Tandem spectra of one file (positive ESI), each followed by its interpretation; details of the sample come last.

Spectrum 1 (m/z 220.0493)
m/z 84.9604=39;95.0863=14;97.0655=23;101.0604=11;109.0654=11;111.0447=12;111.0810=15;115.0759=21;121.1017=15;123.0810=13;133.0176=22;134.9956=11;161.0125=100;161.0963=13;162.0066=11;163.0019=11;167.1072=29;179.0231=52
Probably not a sample metabolite as such: calcium adduct ion, CaC6H14NO5+. (p = 0.51). RT 509 s.

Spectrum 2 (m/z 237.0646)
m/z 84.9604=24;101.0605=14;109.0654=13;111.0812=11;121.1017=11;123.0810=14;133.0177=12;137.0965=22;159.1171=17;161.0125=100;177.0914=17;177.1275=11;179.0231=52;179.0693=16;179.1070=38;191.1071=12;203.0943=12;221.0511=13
Fragments with one fitting formula: 101.0605 C5H9O2+. RT 510 s.

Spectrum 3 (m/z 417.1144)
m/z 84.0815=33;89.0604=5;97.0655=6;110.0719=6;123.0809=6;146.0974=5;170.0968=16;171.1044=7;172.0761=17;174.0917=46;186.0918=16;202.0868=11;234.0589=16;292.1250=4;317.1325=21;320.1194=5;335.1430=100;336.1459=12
Fragments with one fitting formula: 123.0809 C8H11O+, 110.0719 C5H8N3+, 97.0655 C6H9O+, 89.0604 C4H9O2+, 84.0815 C5H10N+. RT 510 s.

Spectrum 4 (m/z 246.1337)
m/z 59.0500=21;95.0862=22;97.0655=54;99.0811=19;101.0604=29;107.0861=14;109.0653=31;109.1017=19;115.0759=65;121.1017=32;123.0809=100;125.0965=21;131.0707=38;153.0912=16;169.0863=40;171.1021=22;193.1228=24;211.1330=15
Likely formula C11H16O5 ([M+NH4]+, ion C11H20NO5+). (p = 0.86). RT 510 s.
Fragment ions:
169.0863: C9H13O3+ (C2H7NO2 lost)
153.0912: C9H13O2+ (C2H7NO3 lost)
131.0707: C6H11O3+
125.0965: C8H13O+
123.0809: C8H11O+
121.1017: C9H13+
115.0759: C6H11O2+
109.1017: C8H13+
109.0653: C7H9O+
107.0861: C8H11+
101.0604: C5H9O2+
99.0811: C6H11O+
97.0655: C6H9O+
95.0862: C7H11+
59.0500: C3H7O+

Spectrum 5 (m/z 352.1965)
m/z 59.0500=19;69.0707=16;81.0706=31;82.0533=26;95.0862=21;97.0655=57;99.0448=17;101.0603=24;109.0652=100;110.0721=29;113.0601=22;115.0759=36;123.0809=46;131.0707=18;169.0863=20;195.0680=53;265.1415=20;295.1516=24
Likely formula C15H26O8 ([M+NH4]+, ion C15H30NO8+). (p = 0.86). RT 510 s.
Fragment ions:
169.0863: C9H13O3+
131.0707: C6H11O3+
123.0809: C8H11O+
115.0759: C6H11O2+
113.0601: C6H9O2+
109.0652: C7H9O+
101.0603: C5H9O2+
99.0448: C5H7O2+
97.0655: C6H9O+
95.0862: C7H11+
81.0706: C6H9+
69.0707: C5H9+
59.0500: C3H7O+

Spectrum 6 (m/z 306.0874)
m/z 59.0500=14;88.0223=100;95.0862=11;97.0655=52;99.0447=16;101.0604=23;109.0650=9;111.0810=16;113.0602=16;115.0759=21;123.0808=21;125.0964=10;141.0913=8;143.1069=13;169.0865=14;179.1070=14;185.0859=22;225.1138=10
Fragments with one fitting formula: 123.0808 C8H11O+, 115.0759 C6H11O2+, 113.0602 C6H9O2+, 111.0810 C7H11O+, 101.0604 C5H9O2+, 99.0447 C5H7O2+, 97.0655 C6H9O+, 95.0862 C7H11+, 59.0500 C3H7O+. RT 510 s.

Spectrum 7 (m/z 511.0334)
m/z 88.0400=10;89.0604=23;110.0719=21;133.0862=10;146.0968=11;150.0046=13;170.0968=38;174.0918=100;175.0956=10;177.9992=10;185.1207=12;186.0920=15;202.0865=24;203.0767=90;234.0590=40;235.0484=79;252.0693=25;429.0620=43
Fragments with one fitting formula: 146.0968 C10H12N+, 110.0719 C5H8N3+, 89.0604 C4H9O2+, 88.0400 C3H6NO2+. RT 511 s.

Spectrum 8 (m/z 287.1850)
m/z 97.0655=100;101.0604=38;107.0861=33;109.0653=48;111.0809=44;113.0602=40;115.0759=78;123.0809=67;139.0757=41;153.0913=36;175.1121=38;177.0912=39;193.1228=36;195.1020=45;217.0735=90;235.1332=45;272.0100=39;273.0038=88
Fragments with one fitting formula: 123.0809 C8H11O+, 115.0759 C6H11O2+, 113.0602 C6H9O2+, 111.0809 C7H11O+, 109.0653 C7H9O+, 107.0861 C8H11+, 101.0604 C5H9O2+, 97.0655 C6H9O+. RT 511 s.

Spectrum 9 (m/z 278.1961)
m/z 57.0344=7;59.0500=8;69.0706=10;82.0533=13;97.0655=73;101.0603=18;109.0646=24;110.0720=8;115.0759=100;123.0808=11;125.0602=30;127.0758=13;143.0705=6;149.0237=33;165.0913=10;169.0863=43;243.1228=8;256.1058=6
Likely formula C13H24O5 ([M+NH4]+, ion C13H28NO5+). (p = 0.77). RT 511 s.
Fragment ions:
165.0913: C10H13O2+
143.0705: C7H11O3+
127.0758: C7H11O2+
125.0602: C7H9O2+
123.0808: C8H11O+
115.0759: C6H11O2+
109.0646: C7H9O+
101.0603: C5H9O2+
97.0655: C6H9O+
69.0706: C5H9+
59.0500: C3H7O+
57.0344: C3H5O+

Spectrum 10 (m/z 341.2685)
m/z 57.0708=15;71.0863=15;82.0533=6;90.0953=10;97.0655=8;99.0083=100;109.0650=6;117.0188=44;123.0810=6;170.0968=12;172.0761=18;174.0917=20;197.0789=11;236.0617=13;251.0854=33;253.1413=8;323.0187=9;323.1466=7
Fragments with one fitting formula: 123.0810 C8H11O+, 99.0083 C4H3O3+, 97.0655 C6H9O+, 71.0863 C5H11+, 57.0708 C4H9+. RT 511 s.

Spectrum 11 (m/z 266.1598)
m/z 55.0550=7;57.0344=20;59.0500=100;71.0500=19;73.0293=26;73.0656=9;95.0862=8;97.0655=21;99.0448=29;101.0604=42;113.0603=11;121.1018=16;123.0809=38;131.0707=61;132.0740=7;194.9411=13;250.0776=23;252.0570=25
Likely formula C11H20O6 ([M+NH4]+, ion C11H24NO6+). (p = 0.80). RT 512 s.
Fragment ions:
131.0707: C6H11O3+
123.0809: C8H11O+
121.1018: C9H13+
113.0603: C6H9O2+
101.0604: C5H9O2+
99.0448: C5H7O2+
97.0655: C6H9O+
95.0862: C7H11+
73.0656: C4H9O+
73.0293: C3H5O2+
71.0500: C4H7O+
59.0500: C3H7O+
57.0344: C3H5O+
55.0550: C4H7+

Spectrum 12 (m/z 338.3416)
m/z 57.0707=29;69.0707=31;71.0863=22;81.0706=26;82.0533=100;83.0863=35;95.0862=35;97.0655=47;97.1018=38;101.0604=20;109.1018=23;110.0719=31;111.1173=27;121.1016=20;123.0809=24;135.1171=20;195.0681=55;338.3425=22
Tentative composition C22H44NO+. (p = 0.83). RT 512 s.
Fragment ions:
338.3425: precursor
135.1171: C10H15+
123.0809: C8H11O+
121.1016: C9H13+
111.1173: C8H15+
109.1018: C8H13+
97.1018: C7H13+
97.0655: C6H9O+
95.0862: C7H11+
83.0863: C6H11+
81.0706: C6H9+
71.0863: C5H11+
69.0707: C5H9+
57.0707: C4H9+

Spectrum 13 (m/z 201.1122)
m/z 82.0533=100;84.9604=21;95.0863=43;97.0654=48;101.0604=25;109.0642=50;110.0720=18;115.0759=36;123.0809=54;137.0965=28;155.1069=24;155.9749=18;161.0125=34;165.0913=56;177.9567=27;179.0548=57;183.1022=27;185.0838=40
Composition C10H17O4+; not identified further. RT 512 s.

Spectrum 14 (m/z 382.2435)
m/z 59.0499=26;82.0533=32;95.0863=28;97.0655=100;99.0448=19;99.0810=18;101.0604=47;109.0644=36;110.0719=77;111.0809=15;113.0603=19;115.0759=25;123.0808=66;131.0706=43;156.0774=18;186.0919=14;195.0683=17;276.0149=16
Tentative composition C17H36NO8+. (p = 0.72). RT 512 s.
Fragment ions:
186.0919: C12H12NO+
131.0706: C6H11O3+
123.0808: C8H11O+
115.0759: C6H11O2+
113.0603: C6H9O2+
111.0809: C7H11O+
109.0644: C7H9O+
101.0604: C5H9O2+
99.0810: C6H11O+
99.0448: C5H7O2+
97.0655: C6H9O+
95.0863: C7H11+
59.0499: C3H7O+

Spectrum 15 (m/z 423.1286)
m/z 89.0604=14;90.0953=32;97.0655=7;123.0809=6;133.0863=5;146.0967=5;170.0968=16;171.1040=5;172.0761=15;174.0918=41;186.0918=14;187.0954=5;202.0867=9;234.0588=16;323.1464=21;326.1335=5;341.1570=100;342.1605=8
Fragments with one fitting formula: 146.0967 C10H12N+, 123.0809 C8H11O+, 97.0655 C6H9O+, 89.0604 C4H9O2+. RT 512 s.

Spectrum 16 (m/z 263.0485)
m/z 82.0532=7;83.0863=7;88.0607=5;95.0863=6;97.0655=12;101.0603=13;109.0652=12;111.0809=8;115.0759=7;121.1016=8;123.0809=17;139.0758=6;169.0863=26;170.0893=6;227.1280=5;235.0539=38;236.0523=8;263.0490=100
Precursor loses CO to 235.0539. Fragments with one fitting formula: 109.0652 C7H9O+, 97.0655 C6H9O+. RT 512 s.

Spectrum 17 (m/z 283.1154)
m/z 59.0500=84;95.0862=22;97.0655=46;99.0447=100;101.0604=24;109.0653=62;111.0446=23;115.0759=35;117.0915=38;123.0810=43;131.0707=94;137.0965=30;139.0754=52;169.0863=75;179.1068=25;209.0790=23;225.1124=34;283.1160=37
Tentative composition C12H20NaO6+. (p = 0.54). RT 512 s.
Fragment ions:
283.1160: precursor
225.1124: C12H17O4+ (H3NaO2 lost)
209.0790: C9H14NaO4+ (C3H6O2 lost)
179.1068: C11H15O2+
169.0863: C9H13O3+
139.0754: C8H11O2+
137.0965: C9H13O+
131.0707: C6H11O3+
123.0810: C8H11O+
117.0915: C6H13O2+
115.0759: C6H11O2+
111.0446: C6H7O2+
109.0653: C7H9O+
101.0604: C5H9O2+
99.0447: C5H7O2+
97.0655: C6H9O+
95.0862: C7H11+
59.0500: C3H7O+

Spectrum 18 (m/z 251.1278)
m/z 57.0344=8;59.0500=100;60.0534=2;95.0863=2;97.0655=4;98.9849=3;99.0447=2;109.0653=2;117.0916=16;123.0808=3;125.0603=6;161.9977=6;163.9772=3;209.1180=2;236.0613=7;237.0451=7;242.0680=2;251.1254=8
Tentative composition C12H20NaO4+. (p = 0.64). RT 512 s.
Fragment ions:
251.1254: precursor
125.0603: C7H9O2+
117.0916: C6H13O2+
59.0500: C3H7O+
57.0344: C3H5O+

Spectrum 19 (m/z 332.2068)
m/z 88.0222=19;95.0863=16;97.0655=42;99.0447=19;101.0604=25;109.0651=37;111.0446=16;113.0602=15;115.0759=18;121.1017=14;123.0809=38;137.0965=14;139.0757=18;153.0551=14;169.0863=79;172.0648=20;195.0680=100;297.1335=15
Tentative composition C16H30NO6+. The call may need more than this one scan. (p = 0.53). RT 513 s.
Fragment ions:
169.0863: C9H13O3+
153.0551: C8H9O3+
139.0757: C8H11O2+
137.0965: C9H13O+
123.0809: C8H11O+
121.1017: C9H13+
115.0759: C6H11O2+
113.0602: C6H9O2+
111.0446: C6H7O2+
109.0651: C7H9O+
101.0604: C5H9O2+
99.0447: C5H7O2+
97.0655: C6H9O+
95.0863: C7H11+

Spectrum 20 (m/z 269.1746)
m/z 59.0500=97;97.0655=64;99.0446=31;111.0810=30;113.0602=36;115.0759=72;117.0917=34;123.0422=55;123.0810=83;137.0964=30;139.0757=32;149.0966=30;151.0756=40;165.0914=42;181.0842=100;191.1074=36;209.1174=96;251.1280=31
Tentative composition C15H25O4+. (p = 0.57). RT 513 s.
Fragment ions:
209.1174: C12H17O3+ (C3H8O lost)
191.1074: C12H15O2+ (C3H10O2 lost)
165.0914: C10H13O2+
151.0756: C9H11O2+
149.0966: C10H13O+
139.0757: C8H11O2+
137.0964: C9H13O+
123.0810: C8H11O+
117.0917: C6H13O2+
115.0759: C6H11O2+
113.0602: C6H9O2+
111.0810: C7H11O+
99.0446: C5H7O2+
97.0655: C6H9O+
59.0500: C3H7O+

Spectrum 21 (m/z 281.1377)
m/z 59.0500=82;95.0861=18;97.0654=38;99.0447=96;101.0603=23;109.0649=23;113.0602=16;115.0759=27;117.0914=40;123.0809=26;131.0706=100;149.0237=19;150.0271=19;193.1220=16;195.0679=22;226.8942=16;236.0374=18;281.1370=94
Formula candidates: C15H21O5+, score 0.64. The first would be C15H20O5 as [M+H]+. If C15H21O5+: peaks explained: 149.0237 C8H5O3+, 131.0706 C6H11O3+, 123.0809 C8H11O+, 117.0914 C6H13O2+, 115.0759 C6H11O2+, 113.0602 C6H9O2+, 109.0649 C7H9O+, 101.0603 C5H9O2+, 99.0447 C5H7O2+, 97.0654 C6H9O+, 95.0861 C7H11+, 59.0500 C3H7O+. RT 513 s.

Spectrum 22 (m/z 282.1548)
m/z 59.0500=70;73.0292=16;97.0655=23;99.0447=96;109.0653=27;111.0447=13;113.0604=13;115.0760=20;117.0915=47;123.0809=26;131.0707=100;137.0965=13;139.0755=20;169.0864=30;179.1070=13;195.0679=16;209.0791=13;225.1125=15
Formula candidates: C11H24NO7+, score 0.77. The first would be C11H20O7 as [M+NH4]+. If C11H24NO7+: fragment formulas: 169.0864 C9H13O3+, 139.0755 C8H11O2+, 137.0965 C9H13O+, 131.0707 C6H11O3+, 123.0809 C8H11O+, 117.0915 C6H13O2+, 115.0760 C6H11O2+, 113.0604 C6H9O2+, 111.0447 C6H7O2+, 109.0653 C7H9O+, 99.0447 C5H7O2+, 97.0655 C6H9O+, 73.0292 C3H5O2+, 59.0500 C3H7O+. RT 513 s.

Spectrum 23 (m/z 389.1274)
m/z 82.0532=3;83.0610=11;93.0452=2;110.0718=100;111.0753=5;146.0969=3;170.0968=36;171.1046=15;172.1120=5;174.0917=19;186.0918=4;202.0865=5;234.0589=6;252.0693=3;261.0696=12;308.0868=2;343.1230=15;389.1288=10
[M+H]+ of C18H20N4O4S, probably CN(C)c1cccc2c(S(=O)(=O)NC(Cc3cnc[nH]3)C(=O)O)cccc12. (p = 0.72). RT 513 s.
Candidates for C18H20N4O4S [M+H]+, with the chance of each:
CN(C)c1cccc2c(S(=O)(=O)NC(Cc3cnc[nH]3)C(=O)O)cccc12 0.72
not listed 0.28
Fragment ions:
389.1288: precursor
343.1230: C17H19N4O2S+ (CH2O2 lost)
261.0696: C13H13N2O2S+
234.0589: C12H12NO2S+ (*S(=O)(=O)c1cccc2c(N(C)C)cccc12)
202.0865: C12H12NO2+
172.1120: C12H14N+ (*c1cccc2c(N(C)C)cccc12)
110.0718: C5H8N3+ histidine immonium
83.0610: C4H7N2+ (*Cc1cnc[nH]1)

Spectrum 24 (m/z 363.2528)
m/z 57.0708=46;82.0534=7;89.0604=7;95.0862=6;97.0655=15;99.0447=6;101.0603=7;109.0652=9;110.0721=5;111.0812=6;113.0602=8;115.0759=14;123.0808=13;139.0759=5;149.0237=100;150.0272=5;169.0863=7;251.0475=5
Likely formula C22H34O4 ([M+H]+, ion C22H35O4+). Class: Benzene and substituted derivatives. (p = 1.00). RT 514 s.
Candidates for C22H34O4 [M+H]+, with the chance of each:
Diheptyl phthalate, CCCCCCCOC(=O)c1ccccc1C(=O)OCCCCCCC 0.30
Diisoheptyl phthalate, CC(C)CCCCOC(=O)c1ccccc1C(=O)OCCCCC(C)C 0.18
bis(3-ethylpentan-3-yl) benzene-1,2-dicarboxylate, CCC(CC)(CC)OC(=O)c1ccccc1C(=O)OC(CC)(CC)CC 0.12
bis(2-ethylpentyl) benzene-1,2-dicarboxylate, CCCC(CC)COC(=O)c1ccccc1C(=O)OCC(CC)CCC 0.04
diheptan-3-yl benzene-1,2-dicarboxylate, CCCCC(CC)OC(=O)c1ccccc1C(=O)OC(CC)CCCC 0.03
not listed 0.33
Fragment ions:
169.0863: C9H13O3+
149.0237: C8H5O3+
139.0759: C8H11O2+
123.0808: C8H11O+
115.0759: C6H11O2+
113.0602: C6H9O2+
111.0812: C7H11O+
109.0652: C7H9O+
101.0603: C5H9O2+
99.0447: C5H7O2+
97.0655: C6H9O+
95.0862: C7H11+
57.0708: C4H9+

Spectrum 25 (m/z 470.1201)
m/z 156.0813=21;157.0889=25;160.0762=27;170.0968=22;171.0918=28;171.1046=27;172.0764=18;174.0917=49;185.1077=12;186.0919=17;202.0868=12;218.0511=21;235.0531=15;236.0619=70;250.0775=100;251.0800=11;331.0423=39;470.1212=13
Fragments with one fitting formula: 156.0813 C11H10N+. RT 514 s.

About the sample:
Source given for the study: environmental samples
Study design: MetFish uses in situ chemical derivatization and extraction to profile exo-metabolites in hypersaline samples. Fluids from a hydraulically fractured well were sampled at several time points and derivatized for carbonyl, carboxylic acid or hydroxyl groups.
Method: amino acid targeted analysis
Material: fracking fluid
Project: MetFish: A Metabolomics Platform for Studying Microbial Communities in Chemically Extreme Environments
